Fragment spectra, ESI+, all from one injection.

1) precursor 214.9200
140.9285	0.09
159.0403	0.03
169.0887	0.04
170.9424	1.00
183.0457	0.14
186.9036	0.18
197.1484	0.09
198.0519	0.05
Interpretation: Likely inorganic or metal-containing ion. This scan alone may not settle the call. Confidence 0.78. Retention 1.7 min.

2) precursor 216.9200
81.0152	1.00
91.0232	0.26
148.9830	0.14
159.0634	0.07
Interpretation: Likely inorganic or metal-containing ion. This scan alone may not settle the call. Confidence 0.78. Retention 1.8 min.

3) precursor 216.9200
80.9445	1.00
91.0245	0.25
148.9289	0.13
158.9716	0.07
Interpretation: Likely inorganic or metal-containing ion. Confidence 0.65. Retention 1.8 min.

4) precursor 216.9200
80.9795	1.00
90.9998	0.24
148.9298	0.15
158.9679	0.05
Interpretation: Likely inorganic or metal-containing ion. This scan alone may not settle the call. Confidence 0.78. Retention 1.8 min.

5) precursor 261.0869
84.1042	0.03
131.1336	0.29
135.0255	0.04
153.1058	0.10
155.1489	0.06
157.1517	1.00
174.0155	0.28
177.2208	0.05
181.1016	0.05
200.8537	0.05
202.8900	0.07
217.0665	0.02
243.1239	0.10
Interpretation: Ion formula C8H18N2NaO4S+; adduct and structure open. This scan alone may not settle the call. Some main peaks are unassigned, so the spectrum may be mixed. Retention 1.8 min.

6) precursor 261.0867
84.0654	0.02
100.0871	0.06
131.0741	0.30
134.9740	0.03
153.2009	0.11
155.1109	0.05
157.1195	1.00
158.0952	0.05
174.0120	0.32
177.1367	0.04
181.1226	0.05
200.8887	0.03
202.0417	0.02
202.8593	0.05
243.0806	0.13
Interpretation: Ion formula C8H18N2NaO4S+; adduct and structure open. This scan alone may not settle the call. Retention 1.8 min.

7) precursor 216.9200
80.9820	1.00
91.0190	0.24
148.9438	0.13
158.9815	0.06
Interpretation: Likely inorganic or metal-containing ion. This scan alone may not settle the call. Confidence 0.78. Retention 1.8 min.

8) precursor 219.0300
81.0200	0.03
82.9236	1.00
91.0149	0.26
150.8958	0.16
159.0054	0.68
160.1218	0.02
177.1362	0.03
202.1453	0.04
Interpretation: Likely inorganic or metal-containing ion. This scan alone may not settle the call. Confidence 0.78. Retention 1.9 min.

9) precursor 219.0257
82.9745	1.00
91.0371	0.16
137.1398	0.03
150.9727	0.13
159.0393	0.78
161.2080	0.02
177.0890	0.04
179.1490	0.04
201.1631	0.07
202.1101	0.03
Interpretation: Likely inorganic or metal-containing ion. This scan alone may not settle the call. Confidence 0.78. Retention 1.9 min.

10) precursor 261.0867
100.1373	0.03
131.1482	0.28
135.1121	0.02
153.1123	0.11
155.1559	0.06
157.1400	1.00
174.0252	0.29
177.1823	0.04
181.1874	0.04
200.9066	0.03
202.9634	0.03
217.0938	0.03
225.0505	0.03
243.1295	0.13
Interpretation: Ion formula C8H18N2NaO4S+; adduct and structure open. This scan alone may not settle the call. Some main peaks are unassigned, so the spectrum may be mixed. Retention 1.9 min.

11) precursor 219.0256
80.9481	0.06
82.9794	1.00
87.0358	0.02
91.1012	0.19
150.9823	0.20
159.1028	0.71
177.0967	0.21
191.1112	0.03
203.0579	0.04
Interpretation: Likely inorganic or metal-containing ion. This scan alone may not settle the call. Confidence 0.78. Retention 1.9 min.

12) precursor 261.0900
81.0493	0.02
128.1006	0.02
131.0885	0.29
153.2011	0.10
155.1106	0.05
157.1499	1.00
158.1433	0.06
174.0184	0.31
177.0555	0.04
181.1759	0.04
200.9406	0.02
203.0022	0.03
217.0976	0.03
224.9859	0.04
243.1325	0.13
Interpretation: Best ion formula, uncertain: C8H18N2NaO4S+. This scan alone may not settle the call. Some main peaks are unassigned, so the spectrum may be mixed. Retention 1.9 min.

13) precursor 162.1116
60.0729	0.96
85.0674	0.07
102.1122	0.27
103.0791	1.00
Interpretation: Best ion formula, uncertain: C7H16NO3+. This scan alone may not settle the call. Some main peaks are unassigned, so the spectrum may be mixed. Retention 1.9 min.

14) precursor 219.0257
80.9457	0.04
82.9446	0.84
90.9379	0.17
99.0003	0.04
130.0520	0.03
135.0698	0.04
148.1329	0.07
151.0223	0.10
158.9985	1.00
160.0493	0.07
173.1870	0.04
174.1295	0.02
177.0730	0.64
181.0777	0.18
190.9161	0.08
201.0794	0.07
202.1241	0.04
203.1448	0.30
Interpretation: Likely inorganic or metal-containing ion. This scan alone may not settle the call. Confidence 0.78. Retention 1.9 min.

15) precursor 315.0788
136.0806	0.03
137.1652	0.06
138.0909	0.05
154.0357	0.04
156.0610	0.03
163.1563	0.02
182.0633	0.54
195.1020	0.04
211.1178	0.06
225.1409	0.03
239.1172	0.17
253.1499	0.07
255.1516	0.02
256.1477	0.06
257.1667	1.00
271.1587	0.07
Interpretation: Best ion formula, uncertain: C10H16N2NaO8+. This scan alone may not settle the call. Some main peaks are unassigned, so the spectrum may be mixed. Retention 1.9 min.

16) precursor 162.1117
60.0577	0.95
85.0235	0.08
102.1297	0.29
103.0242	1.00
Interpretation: Best ion formula, uncertain: C7H16NO3+. This scan alone may not settle the call. Some main peaks are unassigned, so the spectrum may be mixed. Retention 1.9 min.

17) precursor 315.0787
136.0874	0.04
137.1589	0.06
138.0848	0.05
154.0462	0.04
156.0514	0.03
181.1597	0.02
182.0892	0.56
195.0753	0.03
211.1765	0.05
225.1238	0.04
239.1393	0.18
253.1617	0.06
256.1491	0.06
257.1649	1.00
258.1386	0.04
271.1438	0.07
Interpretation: Best ion formula, uncertain: C10H16N2NaO8+. This scan alone may not settle the call. Some main peaks are unassigned, so the spectrum may be mixed. Retention 1.9 min.

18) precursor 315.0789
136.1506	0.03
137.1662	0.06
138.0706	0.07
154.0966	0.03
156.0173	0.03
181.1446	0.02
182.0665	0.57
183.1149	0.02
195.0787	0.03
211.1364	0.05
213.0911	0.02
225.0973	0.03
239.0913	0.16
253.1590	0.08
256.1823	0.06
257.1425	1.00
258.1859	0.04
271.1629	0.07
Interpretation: Best ion formula, uncertain: C10H16N2NaO8+. This scan alone may not settle the call. Some main peaks are unassigned, so the spectrum may be mixed. Retention 1.9 min.

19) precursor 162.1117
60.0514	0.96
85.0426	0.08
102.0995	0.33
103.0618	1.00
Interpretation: Best ion formula, uncertain: C7H16NO3+. This scan alone may not settle the call. Some main peaks are unassigned, so the spectrum may be mixed. Retention 1.9 min.

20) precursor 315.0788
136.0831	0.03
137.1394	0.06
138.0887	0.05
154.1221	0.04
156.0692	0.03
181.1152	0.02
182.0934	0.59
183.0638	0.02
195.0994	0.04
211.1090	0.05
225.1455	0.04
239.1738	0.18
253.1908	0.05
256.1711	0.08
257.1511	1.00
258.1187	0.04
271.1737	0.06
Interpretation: Best ion formula, uncertain: C10H16N2NaO8+. This scan alone may not settle the call. Some main peaks are unassigned, so the spectrum may be mixed. Retention 2.0 min.

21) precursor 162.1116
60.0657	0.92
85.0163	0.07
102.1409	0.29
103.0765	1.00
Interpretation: Ion formula C7H16NO3+; adduct and structure open. This scan alone may not settle the call. Some main peaks are unassigned, so the spectrum may be mixed. Retention 2.0 min.

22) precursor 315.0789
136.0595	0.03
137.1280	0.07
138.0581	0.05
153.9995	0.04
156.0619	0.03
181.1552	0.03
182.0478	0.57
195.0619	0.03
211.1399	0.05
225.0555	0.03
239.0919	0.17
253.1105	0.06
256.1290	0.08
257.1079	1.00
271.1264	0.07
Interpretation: Ion formula C10H16N2NaO8+; adduct and structure open. This scan alone may not settle the call. Some main peaks are unassigned, so the spectrum may be mixed. Retention 2.0 min.

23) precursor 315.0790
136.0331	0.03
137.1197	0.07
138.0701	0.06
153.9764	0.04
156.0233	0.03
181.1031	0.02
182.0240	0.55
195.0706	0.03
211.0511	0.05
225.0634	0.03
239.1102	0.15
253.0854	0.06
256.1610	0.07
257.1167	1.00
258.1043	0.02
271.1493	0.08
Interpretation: Ion formula C10H16N2NaO8+; adduct and structure open. This scan alone may not settle the call. Some main peaks are unassigned, so the spectrum may be mixed. Retention 2.0 min.

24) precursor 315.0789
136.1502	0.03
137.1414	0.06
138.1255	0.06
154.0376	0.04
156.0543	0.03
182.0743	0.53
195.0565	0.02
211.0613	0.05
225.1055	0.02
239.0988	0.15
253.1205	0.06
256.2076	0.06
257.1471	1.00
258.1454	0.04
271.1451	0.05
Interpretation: Best ion formula, uncertain: C10H16N2NaO8+. This scan alone may not settle the call. Some main peaks are unassigned, so the spectrum may be mixed. Retention 2.0 min.

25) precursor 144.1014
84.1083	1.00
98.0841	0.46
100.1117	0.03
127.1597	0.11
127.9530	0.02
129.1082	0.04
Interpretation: Best ion formula, uncertain: C7H14NO2+. This scan alone may not settle the call. Some main peaks are unassigned, so the spectrum may be mixed. Retention 2.0 min.

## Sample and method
Organism or sample type: Homo sapiens
MS platform: LTQ Orbitrap Velos (Thermo Scientific)
Preparation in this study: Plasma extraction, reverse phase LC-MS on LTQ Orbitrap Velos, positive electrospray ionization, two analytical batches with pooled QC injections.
Material: maternal plasma
Study: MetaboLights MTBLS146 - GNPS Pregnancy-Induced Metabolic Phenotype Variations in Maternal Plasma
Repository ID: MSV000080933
